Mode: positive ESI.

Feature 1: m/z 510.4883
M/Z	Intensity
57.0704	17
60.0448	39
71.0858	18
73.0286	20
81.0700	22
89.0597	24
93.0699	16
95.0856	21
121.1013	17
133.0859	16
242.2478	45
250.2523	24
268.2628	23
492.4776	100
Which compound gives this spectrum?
Likely formula C32H63NO3 ([M+H]+, ion C32H64NO3+). Likely class: Sphingolipids. Confidence 0.89. Elutes at 6.8 min.
Peak formulas, by exact mass: 57.0704 = C4H9+; 60.0448 = C2H6NO+; 71.0858 = C5H11+; 73.0286 = C3H5O2+; 81.0700 = C6H9+; 93.0699 = C7H9+; 95.0856 = C7H11+; 242.2478 = C15H32NO+; 250.2523 = C17H32N+; 268.2628 = C17H34NO+; 492.4776 = C32H62NO2+ loss of H2O

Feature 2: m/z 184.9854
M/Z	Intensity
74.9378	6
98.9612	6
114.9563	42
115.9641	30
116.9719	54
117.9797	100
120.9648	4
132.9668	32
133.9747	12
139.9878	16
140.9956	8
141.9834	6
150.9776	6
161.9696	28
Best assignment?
Reads as inorganic or metal-containing ion. Confidence 0.80. Elutes at 6.8 min.

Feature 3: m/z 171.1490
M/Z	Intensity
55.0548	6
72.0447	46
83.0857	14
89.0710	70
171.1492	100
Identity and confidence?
Likely formula C9H18N2O ([M+H]+, ion C9H19N2O+). Confidence 0.90. Elutes at 6.8 min.
Peak formulas, by exact mass: 55.0548 = C4H7+; 72.0447 = C3H6NO+ loss of C6H13N; 83.0857 = C6H11+ loss of C3H8N2O; 89.0710 = C3H9N2O+ loss of C6H10; 171.1492 = precursor
Structure candidates for C9H18N2O [M+H]+, most likely first: 3-Cyclohexyl-1,1-dimethylurea, CN(C)C(=O)NC1CCCCC1 (28%); other (72%)

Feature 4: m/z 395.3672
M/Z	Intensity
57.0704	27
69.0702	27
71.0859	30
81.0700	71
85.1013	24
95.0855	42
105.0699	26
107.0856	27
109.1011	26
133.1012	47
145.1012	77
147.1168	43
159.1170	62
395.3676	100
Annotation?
Likely formula C29H50O2 ([M+H-2H2O]+, ion C29H47+). Likely class: Steroids and steroid derivatives. Confidence 0.86. Elutes at 6.9 min.
Peak formulas, by exact mass: 57.0704 = C4H9+; 69.0702 = C5H9+; 71.0859 = C5H11+; 81.0700 = C6H9+; 85.1013 = C6H13+; 95.0855 = C7H11+; 105.0699 = C8H9+; 107.0856 = C8H11+; 109.1011 = C8H13+; 133.1012 = C10H13+; 145.1012 = C11H13+; 147.1168 = C11H15+; 159.1170 = C12H15+; 395.3676 = precursor

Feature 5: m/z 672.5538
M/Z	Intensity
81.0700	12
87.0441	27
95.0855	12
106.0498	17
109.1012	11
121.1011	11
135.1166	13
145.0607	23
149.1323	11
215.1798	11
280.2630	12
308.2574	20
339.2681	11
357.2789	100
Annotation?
Likely formula C37H70N2O7 ([M+NH4]+, ion C37H74N3O7+). A better scan would help confirm this. Confidence 0.88. Elutes at 6.9 min.
Peak formulas, by exact mass: 81.0700 = C6H9+; 87.0441 = C4H7O2+; 95.0855 = C7H11+; 106.0498 = C3H8NO3+; 109.1012 = C8H13+; 135.1166 = C10H15+; 145.0607 = C5H9N2O3+; 149.1323 = C11H17+; 215.1798 = C16H23+; 280.2630 = C18H34NO+; 308.2574 = C19H34NO2+; 339.2681 = C24H35O+; 357.2789 = C24H37O2+
Structure candidates for C37H70N2O7 [M+NH4]+, most likely first: CC(C)CCCCCCCCCCCC(=O)OC(CCCCCCCCCCCC(C)C)CC(=O)NCC(=O)NC(CO)C(=O)O (22%); other (78%)

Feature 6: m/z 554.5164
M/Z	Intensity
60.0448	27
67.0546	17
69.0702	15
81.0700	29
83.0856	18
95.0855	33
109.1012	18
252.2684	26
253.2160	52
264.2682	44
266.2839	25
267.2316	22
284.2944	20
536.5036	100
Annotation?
Best ion formula, uncertain: C34H68NO4+. A better scan would help confirm this. Confidence 0.69. Elutes at 6.9 min.
Peak formulas, by exact mass: 60.0448 = C2H6NO+; 67.0546 = C5H7+; 69.0702 = C5H9+; 81.0700 = C6H9+; 83.0856 = C6H11+; 95.0855 = C7H11+; 109.1012 = C8H13+; 252.2684 = C17H34N+; 253.2160 = C16H29O2+; 264.2682 = C18H34N+; 266.2839 = C18H36N+; 267.2316 = C17H31O2+; 284.2944 = C18H38NO+; 536.5036 = C34H66NO3+ loss of H2O

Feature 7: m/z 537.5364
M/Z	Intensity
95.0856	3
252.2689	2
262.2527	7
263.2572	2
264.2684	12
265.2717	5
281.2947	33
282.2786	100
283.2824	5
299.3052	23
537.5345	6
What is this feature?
Likely N-[2-(hexadecanoylamino)ethyl]hexadecanamide, CCCCCCCCCCCCCCCC(=O)NCCNC(=O)CCCCCCCCCCCCCCC or a close isomer (C34H68N2O2, [M+H]+). Likely class: Fatty Acyls. Confidence 0.70. Elutes at 6.9 min.
Peak formulas, by exact mass: 262.2527 = C18H32N+; 264.2684 = C18H34N+; 281.2947 = C18H37N2+; 282.2786 = C18H36NO+; 299.3052 = C18H39N2O+; 537.5345 = precursor
Structure candidates for C34H68N2O2 [M+H]+, most likely first: N-[2-(hexadecanoylamino)ethyl]hexadecanamide, CCCCCCCCCCCCCCCC(=O)NCCNC(=O)CCCCCCCCCCCCCCC (70%); other (30%)

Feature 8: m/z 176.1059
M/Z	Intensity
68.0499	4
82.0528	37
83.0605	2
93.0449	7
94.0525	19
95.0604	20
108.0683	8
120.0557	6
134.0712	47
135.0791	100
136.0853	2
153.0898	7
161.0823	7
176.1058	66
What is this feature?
No formula scored well. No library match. Elutes at 7.0 min.

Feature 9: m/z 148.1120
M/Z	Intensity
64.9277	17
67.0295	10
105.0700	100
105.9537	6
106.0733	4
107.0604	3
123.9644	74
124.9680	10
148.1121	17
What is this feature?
Composition C10H14N+; not identified further. A better scan would help confirm this. Elutes at 7.0 min.

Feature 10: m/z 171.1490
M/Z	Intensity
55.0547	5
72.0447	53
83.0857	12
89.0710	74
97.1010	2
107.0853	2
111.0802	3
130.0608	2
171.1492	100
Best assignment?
Likely formula C9H18N2O ([M+H]+, ion C9H19N2O+). Confidence 0.90. Elutes at 7.0 min.
Peak formulas, by exact mass: 55.0547 = C4H7+; 72.0447 = C3H6NO+ loss of C6H13N; 83.0857 = C6H11+ loss of C3H8N2O; 89.0710 = C3H9N2O+ loss of C6H10; 171.1492 = precursor
Structure candidates for C9H18N2O [M+H]+, most likely first: 3-Cyclohexyl-1,1-dimethylurea, CN(C)C(=O)NC1CCCCC1 (28%); other (72%)

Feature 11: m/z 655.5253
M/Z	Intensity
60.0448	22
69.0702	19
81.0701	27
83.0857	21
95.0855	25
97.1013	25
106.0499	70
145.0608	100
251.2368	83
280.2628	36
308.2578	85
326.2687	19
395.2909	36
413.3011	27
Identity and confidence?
Likely formula C37H70N2O7 ([M+H]+, ion C37H71N2O7+). Confidence 0.99. Elutes at 7.1 min.
Peak formulas, by exact mass: 60.0448 = C2H6NO+; 69.0702 = C5H9+; 81.0701 = C6H9+; 83.0857 = C6H11+; 95.0855 = C7H11+; 97.1013 = C7H13+; 106.0499 = C3H8NO3+; 145.0608 = C5H9N2O3+; 251.2368 = C17H31O+; 280.2628 = C18H34NO+; 308.2578 = C19H34NO2+; 326.2687 = C19H36NO3+; 395.2909 = C22H39N2O4+; 413.3011 = C22H41N2O5+
Structure candidates for C37H70N2O7 [M+H]+, most likely first: CC(C)CCCCCCCCCCCC(=O)OC(CCCCCCCCCCCC(C)C)CC(=O)NCC(=O)NC(CO)C(=O)O (30%); NAGlySer 15:0/17:0, CCCCCCCCCCCCCCC(=O)OC(CCCCCCCC)CCCCCCCC(=O)NCC(=O)NC(CO)C(=O)O (3%); other (67%)

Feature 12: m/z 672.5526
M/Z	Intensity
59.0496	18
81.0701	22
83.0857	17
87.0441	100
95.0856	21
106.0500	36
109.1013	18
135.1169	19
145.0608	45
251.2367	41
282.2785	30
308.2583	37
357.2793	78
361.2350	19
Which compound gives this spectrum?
Likely formula C37H70N2O7 ([M+NH4]+, ion C37H74N3O7+). Likely class: Carboxylic acids and derivatives. A better scan would help confirm this. Confidence 0.89. Elutes at 7.1 min.
Peak formulas, by exact mass: 59.0496 = C3H7O+; 81.0701 = C6H9+; 83.0857 = C6H11+; 87.0441 = C4H7O2+; 95.0856 = C7H11+; 106.0500 = C3H8NO3+; 109.1013 = C8H13+; 135.1169 = C10H15+; 145.0608 = C5H9N2O3+; 251.2367 = C17H31O+; 282.2785 = C18H36NO+; 308.2583 = C19H34NO2+; 357.2793 = C24H37O2+; 361.2350 = C17H33N2O6+
Structure candidates for C37H70N2O7 [M+NH4]+, most likely first: CC(C)CCCCCCCCCCCC(=O)OC(CCCCCCCCCCCC(C)C)CC(=O)NCC(=O)NC(CO)C(=O)O (22%); other (78%)

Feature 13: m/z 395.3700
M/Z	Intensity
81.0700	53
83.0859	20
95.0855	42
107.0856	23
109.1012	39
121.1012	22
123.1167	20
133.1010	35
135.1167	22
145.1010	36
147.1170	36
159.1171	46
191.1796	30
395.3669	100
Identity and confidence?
Likely formula C29H50O2 ([M+H-2H2O]+, ion C29H47+). Likely class: Steroids and steroid derivatives. Confidence 0.86. Elutes at 7.1 min.
Peak formulas, by exact mass: 81.0700 = C6H9+; 83.0859 = C6H11+; 95.0855 = C7H11+; 107.0856 = C8H11+; 109.1012 = C8H13+; 123.1167 = C9H15+; 133.1010 = C10H13+; 135.1167 = C10H15+; 145.1010 = C11H13+; 147.1170 = C11H15+; 159.1171 = C12H15+; 191.1796 = C14H23+; 395.3669 = precursor

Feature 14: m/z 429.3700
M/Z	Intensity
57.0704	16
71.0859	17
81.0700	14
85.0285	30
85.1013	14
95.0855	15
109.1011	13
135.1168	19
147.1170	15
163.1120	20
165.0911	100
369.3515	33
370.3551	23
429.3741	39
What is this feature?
Best ion formula, uncertain: C29H49O2+. A better scan would help confirm this. Confidence 0.85. Elutes at 7.2 min.
Peak formulas, by exact mass: 57.0704 = C4H9+; 71.0859 = C5H11+; 81.0700 = C6H9+; 85.0285 = C4H5O2+; 85.1013 = C6H13+; 95.0855 = C7H11+; 109.1011 = C8H13+; 135.1168 = C10H15+; 147.1170 = C11H15+; 163.1120 = C11H15O+; 165.0911 = C10H13O2+; 369.3515 = C27H45+ loss of C2H4O2; 429.3741 = precursor
Structure candidates for C29H48O2 [M+H]+, most likely first: Cc1c(C)c2c(c(C)c1O)CCC(C)(C=CCC(C)CCCC(C)CCCC(C)C)O2 (21%); other (79%)

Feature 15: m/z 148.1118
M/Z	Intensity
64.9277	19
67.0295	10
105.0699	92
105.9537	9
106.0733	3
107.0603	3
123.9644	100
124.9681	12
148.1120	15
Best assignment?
Composition C10H14N+; not identified further. A better scan would help confirm this. Much of the strong signal is not assigned to this ion. Elutes at 7.2 min.

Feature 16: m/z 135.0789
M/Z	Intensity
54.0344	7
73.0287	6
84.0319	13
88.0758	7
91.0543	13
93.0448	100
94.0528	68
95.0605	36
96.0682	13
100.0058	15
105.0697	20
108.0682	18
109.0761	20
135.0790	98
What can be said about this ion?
Neutral losses: HCN to 108.0682. Fragments with one fitting formula: 105.0697 C8H9+, 95.0605 C5H7N2+, 93.0448 C5H5N2+, 91.0543 C7H7+. No formula scored well. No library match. Elutes at 7.2 min.

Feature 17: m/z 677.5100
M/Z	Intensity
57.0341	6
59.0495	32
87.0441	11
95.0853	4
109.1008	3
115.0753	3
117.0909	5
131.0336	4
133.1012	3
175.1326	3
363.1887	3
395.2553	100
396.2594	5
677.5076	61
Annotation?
Likely formula C37H70N2O7 ([M+Na]+, ion C37H70N2NaO7+). A better scan would help confirm this. Confidence 0.74. Elutes at 7.2 min.
Peak formulas, by exact mass: 57.0341 = C3H5O+; 59.0495 = C3H7O+; 87.0441 = C4H7O2+; 95.0853 = C7H11+; 117.0909 = C6H13O2+; 131.0336 = C5H7O4+; 395.2553 = C21H35N2O5+; 677.5076 = precursor
Structure candidates for C37H70N2O7 [M+Na]+, most likely first: CC(C)CCCCCCCCCCCC(=O)OC(CCCCCCCCCCCC(C)C)CC(=O)NCC(=O)NC(CO)C(=O)O (30%); NAGlySer 15:0/17:0, CCCCCCCCCCCCCCC(=O)OC(CCCCCCCC)CCCCCCCC(=O)NCC(=O)NC(CO)C(=O)O (12%); CCCC(C)CCCCCCCCCC(CC(=O)NCC(=O)NC(CO)C(=O)O)OC(=O)CCCCCCCCCCCC(C)C (3%); other (55%)

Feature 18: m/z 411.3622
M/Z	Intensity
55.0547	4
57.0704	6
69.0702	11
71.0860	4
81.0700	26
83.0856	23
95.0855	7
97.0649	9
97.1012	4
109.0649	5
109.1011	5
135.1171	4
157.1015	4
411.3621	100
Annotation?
Tentatively Stigmasta-4,22-dien-3-one, CCC(C=CC(C)C1CCC2C3CCC4=CC(=O)CCC4(C)C3CCC12C)C(C)C (C29H46O, [M+H]+). Likely class: Steroids and steroid derivatives. Confidence 0.54. Elutes at 7.3 min.
Peak formulas, by exact mass: 55.0547 = C4H7+; 57.0704 = C4H9+; 69.0702 = C5H9+; 71.0860 = C5H11+; 81.0700 = C6H9+; 83.0856 = C6H11+; 95.0855 = C7H11+; 97.0649 = C6H9O+; 97.1012 = C7H13+; 109.0649 = C7H9O+; 109.1011 = C8H13+; 135.1171 = C10H15+; 157.1015 = C12H13+; 411.3621 = precursor
Structure candidates for C29H46O [M+H]+, most likely first: Stigmasta-4,22-dien-3-one, CCC(C=CC(C)C1CCC2C3CCC4=CC(=O)CCC4(C)C3CCC12C)C(C)C (54%); other (46%)

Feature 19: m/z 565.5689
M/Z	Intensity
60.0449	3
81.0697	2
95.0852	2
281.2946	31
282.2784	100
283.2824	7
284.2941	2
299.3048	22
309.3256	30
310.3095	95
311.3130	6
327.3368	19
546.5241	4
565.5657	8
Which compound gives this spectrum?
Likely N-[2-(hexadecanoylamino)ethyl]octadecanamide, CCCCCCCCCCCCCCCCCC(=O)NCCNC(=O)CCCCCCCCCCCCCCC or a close isomer (C36H72N2O2, [M+H]+). Likely class: Fatty Acyls. Confidence 0.73. Elutes at 7.3 min.
Peak formulas, by exact mass: 281.2946 = C18H37N2+; 282.2784 = C18H36NO+; 299.3048 = C18H39N2O+; 309.3256 = C20H41N2+; 310.3095 = C20H40NO+; 327.3368 = C20H43N2O+; 565.5657 = precursor
Structure candidates for C36H72N2O2 [M+H]+, most likely first: N-[2-(hexadecanoylamino)ethyl]octadecanamide, CCCCCCCCCCCCCCCCCC(=O)NCCNC(=O)CCCCCCCCCCCCCCC (73%); other (27%)

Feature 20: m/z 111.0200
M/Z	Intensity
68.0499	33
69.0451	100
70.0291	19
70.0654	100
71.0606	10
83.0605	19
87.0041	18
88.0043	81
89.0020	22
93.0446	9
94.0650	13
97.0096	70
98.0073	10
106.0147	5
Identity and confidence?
No formula scored well. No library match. Elutes at 7.3 min.

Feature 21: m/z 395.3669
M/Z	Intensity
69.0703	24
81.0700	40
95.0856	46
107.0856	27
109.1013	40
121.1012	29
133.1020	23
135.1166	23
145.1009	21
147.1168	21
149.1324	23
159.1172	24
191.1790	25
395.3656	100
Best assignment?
Fragments with one fitting formula: 159.1172 C12H15+, 149.1324 C11H17+, 147.1168 C11H15+, 145.1009 C11H13+, 135.1166 C10H15+, 133.1020 C10H13+, 109.1013 C8H13+, 107.0856 C8H11+, 95.0856 C7H11+, 81.0700 C6H9+, 69.0703 C5H9+. No formula scored well. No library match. Elutes at 7.3 min.

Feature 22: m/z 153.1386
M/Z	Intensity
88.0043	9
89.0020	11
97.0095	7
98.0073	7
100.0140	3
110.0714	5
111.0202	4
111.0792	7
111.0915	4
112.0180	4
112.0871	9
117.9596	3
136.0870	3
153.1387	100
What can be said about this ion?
Composition C9H17N2+; not identified further. Another ion of the same compound would help confirm this. Elutes at 7.3 min.

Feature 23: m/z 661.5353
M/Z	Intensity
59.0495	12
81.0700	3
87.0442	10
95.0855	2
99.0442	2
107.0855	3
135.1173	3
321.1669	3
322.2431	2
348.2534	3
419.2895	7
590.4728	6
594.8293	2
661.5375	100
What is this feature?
Best ion formula, uncertain: C39H74NaO6+. A better scan would help confirm this. Confidence 0.54. Elutes at 7.4 min.
Peak formulas, by exact mass: 59.0495 = C3H7O+; 81.0700 = C6H9+; 87.0442 = C4H7O2+; 95.0855 = C7H11+; 99.0442 = C5H7O2+; 107.0855 = C8H11+; 135.1173 = C10H15+; 321.1669 = C16H26NaO5+; 661.5375 = precursor

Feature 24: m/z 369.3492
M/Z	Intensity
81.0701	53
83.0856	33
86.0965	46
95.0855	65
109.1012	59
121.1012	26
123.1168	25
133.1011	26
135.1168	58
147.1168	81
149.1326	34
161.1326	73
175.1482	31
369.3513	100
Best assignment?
Fragments with one fitting formula: 161.1326 C12H17+, 149.1326 C11H17+, 147.1168 C11H15+, 135.1168 C10H15+, 133.1011 C10H13+, 123.1168 C9H15+, 109.1012 C8H13+, 95.0855 C7H11+, 86.0965 C5H12N+, 83.0856 C6H11+, 81.0701 C6H9+. Often a marker: 86.0965 (leucine or isoleucine immonium); isomers are possible. Ranked ion formulas (unconfirmed): C22H45N2O2+ 0.10. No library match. Elutes at 7.4 min.

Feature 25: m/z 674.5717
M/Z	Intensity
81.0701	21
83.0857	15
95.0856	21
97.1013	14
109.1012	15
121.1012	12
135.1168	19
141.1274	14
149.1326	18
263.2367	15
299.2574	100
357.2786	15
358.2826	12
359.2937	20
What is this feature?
Likely formula C42H72O5 ([M+NH4]+, ion C42H76NO5+). Confidence 0.78. Elutes at 7.4 min.
Peak formulas, by exact mass: 81.0701 = C6H9+; 83.0857 = C6H11+; 95.0856 = C7H11+; 97.1013 = C7H13+; 109.1012 = C8H13+; 135.1168 = C10H15+; 141.1274 = C9H17O+; 149.1326 = C11H17+; 263.2367 = C18H31O+; 299.2574 = C18H35O3+; 357.2786 = C24H37O2+; 359.2937 = C24H39O2+

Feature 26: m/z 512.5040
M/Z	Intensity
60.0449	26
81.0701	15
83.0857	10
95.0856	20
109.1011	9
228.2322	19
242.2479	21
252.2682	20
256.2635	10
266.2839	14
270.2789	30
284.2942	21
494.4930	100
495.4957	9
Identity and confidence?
Likely the lipid Cer 32:0;O2 (C32H65NO3, [M+H]+). Confidence 0.86. Elutes at 7.4 min.
Peak formulas, by exact mass: 60.0449 = C2H6NO+; 81.0701 = C6H9+; 83.0857 = C6H11+; 95.0856 = C7H11+; 109.1011 = C8H13+; 228.2322 = C14H30NO+; 242.2479 = C15H32NO+; 252.2682 = C17H34N+; 256.2635 = C16H34NO+; 266.2839 = C18H36N+; 270.2789 = C17H36NO+; 284.2942 = C18H38NO+; 494.4930 = C32H64NO2+ loss of H2O

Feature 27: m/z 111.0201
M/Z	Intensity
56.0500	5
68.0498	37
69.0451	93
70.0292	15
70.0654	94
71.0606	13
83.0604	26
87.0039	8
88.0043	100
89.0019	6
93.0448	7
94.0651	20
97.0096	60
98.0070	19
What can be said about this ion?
No formula scored well. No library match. Elutes at 7.5 min.

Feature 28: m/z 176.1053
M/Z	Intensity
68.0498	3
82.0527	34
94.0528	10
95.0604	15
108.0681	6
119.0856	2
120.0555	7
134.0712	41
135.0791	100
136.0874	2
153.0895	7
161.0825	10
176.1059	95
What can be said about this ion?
Fragments with one fitting formula: 120.0555 C6H6N3+. No formula scored well. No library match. Elutes at 7.5 min.

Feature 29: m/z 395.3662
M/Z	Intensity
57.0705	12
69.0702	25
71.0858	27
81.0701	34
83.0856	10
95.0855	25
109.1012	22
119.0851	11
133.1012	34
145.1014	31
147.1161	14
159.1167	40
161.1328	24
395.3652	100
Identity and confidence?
Fragments with one fitting formula: 161.1328 C12H17+, 159.1167 C12H15+, 147.1161 C11H15+, 145.1014 C11H13+, 133.1012 C10H13+, 119.0851 C9H11+, 109.1012 C8H13+, 95.0855 C7H11+, 83.0856 C6H11+, 81.0701 C6H9+, 71.0858 C5H11+, 69.0702 C5H9+, 57.0705 C4H9+. No formula scored well. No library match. Elutes at 7.5 min.

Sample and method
Species: Homo sapiens
Mass spectrometer: Q Exactive
Material: feces
Method: C18 positive ESI, Q Exactive
Clinical group: healthy
Extract: ethanol-water (9:1)
Title: Amerindians UrbanizationGradient
